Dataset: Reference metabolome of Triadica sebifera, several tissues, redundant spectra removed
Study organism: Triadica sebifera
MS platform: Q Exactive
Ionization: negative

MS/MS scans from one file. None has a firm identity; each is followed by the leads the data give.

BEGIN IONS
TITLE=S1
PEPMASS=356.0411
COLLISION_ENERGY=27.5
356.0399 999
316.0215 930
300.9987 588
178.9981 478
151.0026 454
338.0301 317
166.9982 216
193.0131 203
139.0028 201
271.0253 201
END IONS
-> The ion is C17H10NO8-.

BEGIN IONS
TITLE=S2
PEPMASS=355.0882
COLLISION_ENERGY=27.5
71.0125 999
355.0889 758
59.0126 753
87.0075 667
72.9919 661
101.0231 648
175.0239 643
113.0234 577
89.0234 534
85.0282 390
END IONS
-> C12H19O12-; most likely C12H20O12 as [M-H]-. No structure assigned.

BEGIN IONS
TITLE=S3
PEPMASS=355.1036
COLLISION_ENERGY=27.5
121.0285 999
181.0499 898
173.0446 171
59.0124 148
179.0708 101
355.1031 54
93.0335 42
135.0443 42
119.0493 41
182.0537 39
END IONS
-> Best ion formula, uncertain: C16H19O9-.

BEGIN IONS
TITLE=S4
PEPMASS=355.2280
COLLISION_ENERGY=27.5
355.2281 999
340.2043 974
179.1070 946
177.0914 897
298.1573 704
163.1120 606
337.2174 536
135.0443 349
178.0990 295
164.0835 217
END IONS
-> Neutral losses: H2O to 337.2174. No confident formula. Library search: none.

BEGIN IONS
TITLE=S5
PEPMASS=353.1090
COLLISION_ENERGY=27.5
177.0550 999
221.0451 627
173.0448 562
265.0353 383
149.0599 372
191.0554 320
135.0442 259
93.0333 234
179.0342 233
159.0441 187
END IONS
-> Best ion formula, uncertain: C13H21O11-.
Possible structures for C13H22O11 [M-H]- (probability): CC1OC(C(=O)O)C(O)C(O)C1OC1OC(CO)C(O)C(O)C1O: 0.06 | CC(=O)C1OC(O)C(O)C(O)C1OC1OC(CO)C(O)C(O)C1O: 0.04 | not listed: 0.90
Fragment ions: 173.0448 C7H9O5- | 177.0550 C10H9O3- | 179.0342 C9H7O4- | 191.0554 C7H11O6- | 221.0451 C11H9O5- | 265.0353 C12H9O7- (CH12O4 lost)

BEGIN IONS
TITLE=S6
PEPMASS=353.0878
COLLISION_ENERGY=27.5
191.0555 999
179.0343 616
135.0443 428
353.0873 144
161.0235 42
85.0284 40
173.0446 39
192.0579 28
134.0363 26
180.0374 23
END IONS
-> [M-H]- of C16H18O9; best candidate, uncertain: Chlorogenic Acid, O=C(C=Cc1ccc(O)c(O)c1)OC1CC(O)(C(=O)O)CC(O)C1O. This spectrum alone may not be enough to confirm it.
Possible structures for C16H18O9 [M-H]- (probability): Chlorogenic Acid, O=C(C=Cc1ccc(O)c(O)c1)OC1CC(O)(C(=O)O)CC(O)C1O: 0.53 | not listed: 0.47
Fragment ions: 179.0343 C9H7O4- | 191.0555 C7H11O6- | 353.0873 precursor

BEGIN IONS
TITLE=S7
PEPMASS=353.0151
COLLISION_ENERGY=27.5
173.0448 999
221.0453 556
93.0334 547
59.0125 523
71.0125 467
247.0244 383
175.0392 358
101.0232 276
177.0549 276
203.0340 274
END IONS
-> Best ion formula, uncertain: C14H9O11-.

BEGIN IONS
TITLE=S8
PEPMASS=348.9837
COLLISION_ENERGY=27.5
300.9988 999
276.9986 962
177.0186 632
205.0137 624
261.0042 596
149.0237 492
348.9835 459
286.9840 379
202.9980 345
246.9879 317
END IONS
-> Best ion formula, uncertain: C14H5O11-.

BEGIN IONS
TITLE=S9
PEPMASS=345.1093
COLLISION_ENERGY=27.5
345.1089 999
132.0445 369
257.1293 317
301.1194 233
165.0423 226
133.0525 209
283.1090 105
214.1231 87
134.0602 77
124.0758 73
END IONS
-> Neutral losses: CO2 to 301.1194. By mass alone: 165.0423 C6H5N4O2-, 133.0525 C6H5N4-. No confident formula. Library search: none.

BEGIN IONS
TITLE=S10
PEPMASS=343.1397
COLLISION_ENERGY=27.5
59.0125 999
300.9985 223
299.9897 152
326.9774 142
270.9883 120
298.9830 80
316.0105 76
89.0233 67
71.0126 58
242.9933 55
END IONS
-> C16H23O8-; most likely C16H24O8 as [M-H]-. No structure assigned.

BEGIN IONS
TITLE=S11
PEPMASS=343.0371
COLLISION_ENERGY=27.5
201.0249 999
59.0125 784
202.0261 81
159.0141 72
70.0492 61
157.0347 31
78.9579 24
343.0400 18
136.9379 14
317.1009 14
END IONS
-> Ranked ion formulas (unconfirmed): C13H13Cl2N4O3- 0.11. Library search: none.

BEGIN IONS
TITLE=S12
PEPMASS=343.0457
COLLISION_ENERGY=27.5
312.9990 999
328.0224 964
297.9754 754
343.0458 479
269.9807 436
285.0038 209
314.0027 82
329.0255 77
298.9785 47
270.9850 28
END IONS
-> [M-H]- of C17H12O8; best candidate, uncertain: COc1cc2c(=O)oc3c(OC)c(O)cc4c(=O)oc(c1OC)c2c34.
Possible structures for C17H12O8 [M-H]- (probability): COc1cc2c(=O)oc3c(OC)c(O)cc4c(=O)oc(c1OC)c2c34: 0.60 | COc1cc2oc(=O)c3c(OC)c(O)cc4oc(=O)c(c1OC)c2c43: 0.06 | COc1c(OC)c2oc(=O)c3cc(O)c(O)c4oc(=O)c(c1C)c2c43: 0.05 | COc1cc2c(=O)oc3c(OC)c(OC)cc4c(=O)oc(c1O)c2c34: 0.03 | not listed: 0.26

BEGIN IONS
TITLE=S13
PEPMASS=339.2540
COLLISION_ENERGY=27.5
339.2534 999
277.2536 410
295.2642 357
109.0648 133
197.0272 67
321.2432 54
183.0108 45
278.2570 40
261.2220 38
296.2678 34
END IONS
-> Neutral losses: H2O to 321.2432, CO2 to 295.2642. No confident formula. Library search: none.

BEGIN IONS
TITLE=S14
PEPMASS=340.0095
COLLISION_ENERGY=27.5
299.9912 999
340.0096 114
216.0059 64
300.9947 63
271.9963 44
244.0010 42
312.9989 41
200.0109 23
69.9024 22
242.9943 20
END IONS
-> Ranked ion formulas (unconfirmed): C8H10N3O10S- 0.84. If right, neutral C8H11N3O10S, [M-H]-. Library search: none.

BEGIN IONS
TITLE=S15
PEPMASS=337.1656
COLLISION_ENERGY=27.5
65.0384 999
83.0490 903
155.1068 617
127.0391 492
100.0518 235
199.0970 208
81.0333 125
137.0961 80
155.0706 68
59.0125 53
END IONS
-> C18H25O6-; most likely C18H26O6 as [M-H]-. No structure assigned.

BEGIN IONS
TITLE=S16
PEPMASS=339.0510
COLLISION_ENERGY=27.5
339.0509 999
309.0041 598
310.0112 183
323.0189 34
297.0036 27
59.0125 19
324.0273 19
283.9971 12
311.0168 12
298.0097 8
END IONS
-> Best ion formula, uncertain: C18H11O7-.

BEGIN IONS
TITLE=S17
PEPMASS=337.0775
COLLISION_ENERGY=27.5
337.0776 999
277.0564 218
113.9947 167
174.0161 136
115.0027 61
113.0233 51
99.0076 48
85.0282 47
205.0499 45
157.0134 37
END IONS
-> Neutral losses: C2H4O2 to 277.0564, C6H12O6 to 157.0134. No confident formula. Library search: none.

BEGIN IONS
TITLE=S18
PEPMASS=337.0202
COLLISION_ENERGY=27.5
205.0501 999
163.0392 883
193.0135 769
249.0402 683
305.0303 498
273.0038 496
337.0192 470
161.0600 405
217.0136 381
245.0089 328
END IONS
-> C14H9O10-; most likely C14H10O10 as [M-H]-. No structure assigned.

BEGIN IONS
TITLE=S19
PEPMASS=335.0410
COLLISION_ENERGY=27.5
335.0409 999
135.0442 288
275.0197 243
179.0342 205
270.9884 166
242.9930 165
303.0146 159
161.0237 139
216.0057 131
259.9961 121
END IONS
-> The ion is C15H11O9-.
Fragment ions: 161.0237 C9H5O3- | 179.0342 C9H7O4- | 275.0197 C13H7O7- (C2H4O2 lost) | 335.0409 precursor

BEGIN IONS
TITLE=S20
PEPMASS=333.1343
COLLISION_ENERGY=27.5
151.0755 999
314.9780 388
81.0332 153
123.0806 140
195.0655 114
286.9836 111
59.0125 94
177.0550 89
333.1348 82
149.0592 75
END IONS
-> C18H21O6-; most likely C18H22O6 as [M-H]-. No structure assigned.

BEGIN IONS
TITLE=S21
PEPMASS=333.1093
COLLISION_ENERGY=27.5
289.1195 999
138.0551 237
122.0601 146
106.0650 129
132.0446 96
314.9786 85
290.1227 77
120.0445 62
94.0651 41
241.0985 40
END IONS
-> Neutral losses: CO2 to 289.1195. No confident formula. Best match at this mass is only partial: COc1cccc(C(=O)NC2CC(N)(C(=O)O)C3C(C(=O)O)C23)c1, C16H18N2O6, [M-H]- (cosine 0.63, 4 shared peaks).

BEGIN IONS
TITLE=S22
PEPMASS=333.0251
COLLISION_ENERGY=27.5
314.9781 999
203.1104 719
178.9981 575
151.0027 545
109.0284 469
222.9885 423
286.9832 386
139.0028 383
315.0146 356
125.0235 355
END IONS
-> The ion is C15H9O9-.

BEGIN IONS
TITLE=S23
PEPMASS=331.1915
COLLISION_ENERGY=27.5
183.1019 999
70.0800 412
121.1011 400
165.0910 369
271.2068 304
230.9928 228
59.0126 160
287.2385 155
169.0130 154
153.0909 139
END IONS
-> The ion is C20H27O4-.

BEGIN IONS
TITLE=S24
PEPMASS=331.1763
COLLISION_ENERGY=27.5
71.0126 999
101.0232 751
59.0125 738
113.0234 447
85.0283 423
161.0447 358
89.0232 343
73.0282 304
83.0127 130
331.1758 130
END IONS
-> Best ion formula, uncertain: C16H27O7-. This spectrum alone may not be enough to confirm it.

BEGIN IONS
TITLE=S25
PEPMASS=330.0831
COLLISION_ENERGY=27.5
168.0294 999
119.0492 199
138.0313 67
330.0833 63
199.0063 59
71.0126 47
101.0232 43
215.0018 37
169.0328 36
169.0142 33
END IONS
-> Neutral losses: C6H10O5 to 168.0294. By mass alone: 138.0313 C5H4N3O2-. No confident formula. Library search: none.

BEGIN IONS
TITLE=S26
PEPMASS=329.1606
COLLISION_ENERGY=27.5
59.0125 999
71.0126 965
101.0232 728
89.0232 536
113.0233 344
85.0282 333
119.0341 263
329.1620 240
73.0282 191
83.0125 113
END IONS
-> C16H25O7-; most likely C16H26O7 as [M-H]-. No structure assigned.

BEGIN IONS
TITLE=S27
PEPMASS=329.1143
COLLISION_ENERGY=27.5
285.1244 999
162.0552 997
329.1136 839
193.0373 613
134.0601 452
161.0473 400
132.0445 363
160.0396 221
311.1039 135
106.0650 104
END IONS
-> Neutral losses: H2O to 311.1039, CO2 to 285.1244. No confident formula. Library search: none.

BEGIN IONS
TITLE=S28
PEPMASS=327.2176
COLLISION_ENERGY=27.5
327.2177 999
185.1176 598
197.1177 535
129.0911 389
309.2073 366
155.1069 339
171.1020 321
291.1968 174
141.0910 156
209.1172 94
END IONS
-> Best ion formula, uncertain: C18H31O5-. This spectrum alone may not be enough to confirm it.
Fragment ions: 171.1020 C9H15O3- | 185.1176 C10H17O3- | 197.1177 C11H17O3- | 291.1968 C18H27O3- (2 H2O lost) | 309.2073 C18H29O4- (H2O lost) | 327.2177 precursor

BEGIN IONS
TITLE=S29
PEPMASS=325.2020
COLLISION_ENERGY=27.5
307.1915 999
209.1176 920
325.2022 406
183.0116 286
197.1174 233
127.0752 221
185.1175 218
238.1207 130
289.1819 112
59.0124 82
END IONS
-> Best ion formula, uncertain: C18H29O5-. This spectrum alone may not be enough to confirm it.
Fragment ions: 185.1175 C10H17O3- | 209.1176 C12H17O3- | 238.1207 C13H18O4-• | 289.1819 C18H25O3- (2 H2O lost) | 307.1915 C18H27O4- (H2O lost) | 325.2022 precursor

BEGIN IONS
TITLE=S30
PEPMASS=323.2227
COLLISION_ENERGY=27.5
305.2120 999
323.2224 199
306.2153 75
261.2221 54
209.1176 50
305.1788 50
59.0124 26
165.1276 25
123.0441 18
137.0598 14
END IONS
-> Best ion formula, uncertain: C19H31O4-. This spectrum alone may not be enough to confirm it.
Fragment ions: 209.1176 C12H17O3- | 261.2221 C18H29O- (CH2O3 lost) | 305.2120 C19H29O3- (H2O lost) | 323.2224 precursor

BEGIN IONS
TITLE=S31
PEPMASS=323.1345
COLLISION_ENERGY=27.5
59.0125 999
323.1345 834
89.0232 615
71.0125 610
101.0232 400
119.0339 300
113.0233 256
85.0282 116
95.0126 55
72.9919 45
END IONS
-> Best ion formula, uncertain: C13H23O9-. This spectrum alone may not be enough to confirm it.

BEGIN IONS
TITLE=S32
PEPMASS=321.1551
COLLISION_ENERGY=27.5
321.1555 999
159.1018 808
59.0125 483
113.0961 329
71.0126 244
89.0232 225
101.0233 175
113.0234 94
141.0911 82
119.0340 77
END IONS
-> Neutral losses: C6H10O5 to 159.1018, C6H12O6 to 141.0911. No confident formula. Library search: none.

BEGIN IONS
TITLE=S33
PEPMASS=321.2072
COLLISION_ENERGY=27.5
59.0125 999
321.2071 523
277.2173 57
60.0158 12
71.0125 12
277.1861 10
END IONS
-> Best ion formula, uncertain: C19H29O4-.

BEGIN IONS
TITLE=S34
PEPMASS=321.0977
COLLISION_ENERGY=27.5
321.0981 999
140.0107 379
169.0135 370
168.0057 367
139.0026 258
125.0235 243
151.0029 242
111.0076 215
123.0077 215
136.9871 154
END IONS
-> C16H17O7-; most likely C16H18O7 as [M-H]-. No structure assigned.
